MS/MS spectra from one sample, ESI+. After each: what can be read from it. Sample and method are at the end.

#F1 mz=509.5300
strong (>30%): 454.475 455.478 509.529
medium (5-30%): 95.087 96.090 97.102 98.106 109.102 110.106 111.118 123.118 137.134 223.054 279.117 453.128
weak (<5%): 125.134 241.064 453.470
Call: Neutral losses: C4H8 to 453.470. By mass alone: 125.134 C9H17+, 111.118 C8H15+, 97.102 C7H13+. RT 70.8 min.

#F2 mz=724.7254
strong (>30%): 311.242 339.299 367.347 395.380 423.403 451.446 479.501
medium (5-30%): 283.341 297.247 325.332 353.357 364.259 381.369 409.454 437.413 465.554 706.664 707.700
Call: Neutral losses: NH3 to 707.700. Candidate ion formulas, none certain: C46H94NO4+ 0.68. The first would be C46H90O4 as [M+NH4]+. Under C46H94NO4+: main product ions: 707.700 C46H91O4+, 297.247 C18H33O3+, 283.341 C20H43+. RT 75.0 min.

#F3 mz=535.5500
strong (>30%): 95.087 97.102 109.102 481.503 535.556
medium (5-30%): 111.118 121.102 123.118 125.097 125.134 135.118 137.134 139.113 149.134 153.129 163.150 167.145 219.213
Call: Candidate ion formulas, none certain: C36H71O2+ 0.63. Under C36H71O2+: assigned ions: 481.503 C32H65O2+, 219.213 C16H27+, 167.145 C11H19O+, 163.150 C12H19+, 153.129 C10H17O+, 149.134 C11H17+, 139.113 C9H15O+, 137.134 C10H17+, 135.118 C10H15+, 125.134 C9H17+, 125.097 C8H13O+, 123.118 C9H15+, 121.102 C9H13+, 111.118 C8H15+, 109.102 C8H13+, 97.102 C7H13+, 95.087 C7H11+. RT 72.7 min.

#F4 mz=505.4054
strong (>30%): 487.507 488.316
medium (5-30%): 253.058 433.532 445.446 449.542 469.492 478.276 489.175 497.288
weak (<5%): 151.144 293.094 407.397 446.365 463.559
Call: Best ion formula, uncertain: C30H53N2O4+. A better scan would help confirm this. Much of the strong signal is not assigned to this ion. RT 74.9 min.

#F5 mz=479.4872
strong (>30%): 95.087 [C7H11+] 97.102 [C7H13+] 109.102 [C8H13+] 111.118 [C8H15+] 123.118 [C9H15+] 423.212 425.439 [C28H57O2+ (loss of C4H6)] 479.488 [precursor]
medium (5-30%): 103.076 [C5H11O2+] 121.103 [C9H13+] 125.097 [C8H13O+] 135.118 [C10H15+] 137.134 [C10H17+] 139.113 [C9H15O+] 149.134 [C11H17+] 153.129 [C10H17O+] 163.150 [C12H19+] 367.149
Call: Best ion formula, uncertain: C32H63O2+. RT 70.4 min.

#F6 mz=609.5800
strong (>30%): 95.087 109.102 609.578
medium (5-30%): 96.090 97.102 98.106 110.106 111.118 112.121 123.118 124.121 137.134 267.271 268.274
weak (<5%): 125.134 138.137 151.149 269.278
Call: By mass alone: 125.134 C9H17+, 111.118 C8H15+, 97.102 C7H13+. RT 70.3 min.

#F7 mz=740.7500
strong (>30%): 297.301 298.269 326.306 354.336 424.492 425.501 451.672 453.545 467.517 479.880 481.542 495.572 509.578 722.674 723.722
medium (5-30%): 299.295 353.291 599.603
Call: Neutral losses: NH3 to 723.722. Candidate ion formulas, none certain: C49H94N3O+ 0.11. RT 75.5 min.

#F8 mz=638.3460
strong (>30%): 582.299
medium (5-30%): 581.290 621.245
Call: Candidate ion formulas, none certain: C29H52NO14+ 0.12. RT 74.2 min.

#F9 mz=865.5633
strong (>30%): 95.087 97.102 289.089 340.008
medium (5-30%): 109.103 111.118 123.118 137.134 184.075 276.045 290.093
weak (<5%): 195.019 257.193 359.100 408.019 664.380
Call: By mass alone: 111.118 C8H15+, 97.102 C7H13+. RT 73.3 min.

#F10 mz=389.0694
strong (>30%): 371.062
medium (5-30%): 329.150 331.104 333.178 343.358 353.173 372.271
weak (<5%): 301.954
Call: Neutral losses: H2O to 371.062. Candidate ion formulas, none certain: C13H18NaO12+ 0.16. RT 71.7 min.

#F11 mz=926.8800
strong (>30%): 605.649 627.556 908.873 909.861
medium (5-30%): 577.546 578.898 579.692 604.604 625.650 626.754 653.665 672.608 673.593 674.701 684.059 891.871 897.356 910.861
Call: Neutral losses: NH3 to 909.861, H2O to 908.873. RT 73.5 min.

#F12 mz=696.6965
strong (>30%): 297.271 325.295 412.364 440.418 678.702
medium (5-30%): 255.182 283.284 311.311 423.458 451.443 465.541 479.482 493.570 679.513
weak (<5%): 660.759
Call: Candidate ion formulas, none certain: C44H90NO4+ 0.30. RT 70.9 min.

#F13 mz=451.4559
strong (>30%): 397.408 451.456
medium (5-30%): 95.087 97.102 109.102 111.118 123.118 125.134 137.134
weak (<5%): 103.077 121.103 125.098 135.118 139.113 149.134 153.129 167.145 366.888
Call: By mass alone: 125.134 C9H17+, 111.118 C8H15+, 97.102 C7H13+. Candidate ion formulas, none certain: C30H59O2+ 0.47. RT 72.7 min.

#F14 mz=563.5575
strong (>30%): 95.087 [C7H11+] 97.102 [C7H13+] 109.102 [C8H13+] 111.118 [C8H15+] 121.102 [C9H13+] 123.118 [C9H15+] 135.118 [C10H15+] 209.120 237.115 282.281 [C18H36NO+] 308.298 [C20H38NO+]
medium (5-30%): 107.086 [C8H11+] 137.133 [C10H17+] 149.134 [C11H17+] 159.813 311.986 405.719 426.494
Call: Best ion formula, uncertain: C36H71N2O2+. RT 76.1 min.

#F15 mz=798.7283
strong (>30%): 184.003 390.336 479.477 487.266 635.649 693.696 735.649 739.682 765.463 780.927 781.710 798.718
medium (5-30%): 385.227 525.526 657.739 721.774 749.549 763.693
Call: Neutral losses: NH3 to 781.710, H2O + NH3 to 763.693. RT 69.8 min.

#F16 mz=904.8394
strong (>30%): 603.582 [C40H75O3+] 605.600 [C40H77O3+]
medium (5-30%): 577.512 579.654 [C40H83O+] 604.612 [C40H78NO2+] 607.763 631.596 [C38H79O6+] 633.745 886.807 887.899
weak (<5%): 630.651 869.880
Call: Best ion formula, uncertain: C57H110NO6+. RT 72.1 min.

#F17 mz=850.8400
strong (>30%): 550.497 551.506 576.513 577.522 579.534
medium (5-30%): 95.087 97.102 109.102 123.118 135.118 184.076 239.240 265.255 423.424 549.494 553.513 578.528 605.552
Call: By mass alone: 97.102 C7H13+. RT 74.2 min.

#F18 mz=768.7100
strong (>30%): 495.430 509.490 523.474 [C33H63O4+] 551.532 627.562 [C38H75O6+ (loss of C9H19N)]
medium (5-30%): 467.463 487.448 537.443 579.556 750.663 751.750
Call: Best ion formula, uncertain: C47H94NO6+. Likely class: Glycerolipids. RT 73.5 min.

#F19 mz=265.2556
strong (>30%): 265.256 [precursor]
medium (5-30%): 95.087 [C7H11+ (loss of C11H22O)] 97.066 [C6H9O+ (loss of C12H24)] 97.102 [C7H13+ (loss of C11H20O)] 109.102 [C8H13+ (loss of C10H20O)] 111.082 [C7H11O+ (loss of C11H22)] 111.118 [C8H15+ (loss of C10H18O)] 121.103 [C9H13+ (loss of C9H20O)] 123.118 [C9H15+ (loss of C9H18O)] 135.118 [C10H15+ (loss of C8H18O)] 149.134 [C11H17+ (loss of C7H16O)] 247.245 [C18H31+ (loss of H2O)]
weak (<5%): 107.087 [C8H11+ (loss of C10H22O)] 125.098 [C8H13O+ (loss of C10H20)] 137.134 [C10H17+ (loss of C8H16O)] 139.113 [C9H15O+ (loss of C9H18)] 151.150 [C11H19+ (loss of C7H14O)] 163.150 [C12H19+ (loss of C6H14O)]
Call: The ion is C18H33O+. Likely class: Fatty Acyls. RT 71.2 min.

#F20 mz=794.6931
strong (>30%): 264.211 614.633 [C42H80NO+ (loss of C6H12O6)] 632.664
medium (5-30%): 616.644 [C42H82NO+ (loss of C6H10O6)]
weak (<5%): 602.663 [C42H84N+ (loss of C6H8O7)]
Call: Ion C48H92NO7+, likely [M+H-H2O]+ of C48H93NO8; structure open. Likely class: Sphingolipids. A better scan would help confirm this. RT 69.1 min.

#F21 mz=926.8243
strong (>30%): 605.589 [C40H77O3+] 625.521 [C41H69O4+] 909.801 [C59H105O6+ (loss of NH3)]
medium (5-30%): 287.173 577.554 579.555 [C41H71O+] 603.514 627.566 [C38H75O6+] 653.657 [C42H85O4+]
weak (<5%): 891.727
Call: Best ion formula, uncertain: C59H108NO6+. RT 74.6 min.

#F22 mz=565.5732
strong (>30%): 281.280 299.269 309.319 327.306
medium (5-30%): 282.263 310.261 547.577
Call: The ion is C36H73N2O2+. A better scan would help confirm this. RT 68.3 min.

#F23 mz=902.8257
strong (>30%): 603.607 [C41H79O2+] 885.893
medium (5-30%): 577.710 601.615 605.666 [C42H85O+] 629.704 [C45H89+] 885.000 902.830 [precursor]
weak (<5%): 575.582 [C39H75O2+] 602.643
Call: Best ion formula, uncertain: C57H108NO6+. RT 71.5 min.

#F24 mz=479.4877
strong (>30%): 425.440 [C28H57O2+ (loss of C4H6)] 479.487 [precursor]
medium (5-30%): 95.087 [C7H11+] 97.102 [C7H13+] 109.102 [C8H13+] 111.118 [C8H15+] 123.118 [C9H15+]
weak (<5%): 125.097 [C8H13O+] 125.134 [C9H17+] 135.118 [C10H15+] 137.134 [C10H17+] 139.113 [C9H15O+] 149.134 [C11H17+] 153.129 [C10H17O+] 163.150 [C12H19+] 167.145 [C11H19O+] 405.414 [C28H53O+ (loss of C4H10O)] 407.429 [C28H55O+ (loss of C4H8O)]
Call: Best ion formula, uncertain: C32H63O2+. RT 69.0 min.

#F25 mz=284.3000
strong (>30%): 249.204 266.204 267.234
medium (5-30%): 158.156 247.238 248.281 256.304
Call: Neutral losses: CO to 256.304, 2 H2O to 248.281. RT 68.6 min.

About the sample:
Organism or sample type: Mus musculus
MS platform: LTQ Orbitrap Velos
Study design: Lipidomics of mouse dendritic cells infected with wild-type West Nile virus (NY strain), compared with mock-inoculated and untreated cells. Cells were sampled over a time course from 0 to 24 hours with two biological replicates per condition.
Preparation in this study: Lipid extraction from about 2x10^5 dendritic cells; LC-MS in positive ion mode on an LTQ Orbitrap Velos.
This injection: method: lipidomics, positive mode, LTQ Orbitrap Velos; material: dendritic cells; treatment: West Nile virus wild type (WNV-NY); time: 12 h
Title: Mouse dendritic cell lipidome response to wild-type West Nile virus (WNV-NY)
Tags: omics, proteomics, West Nile virus
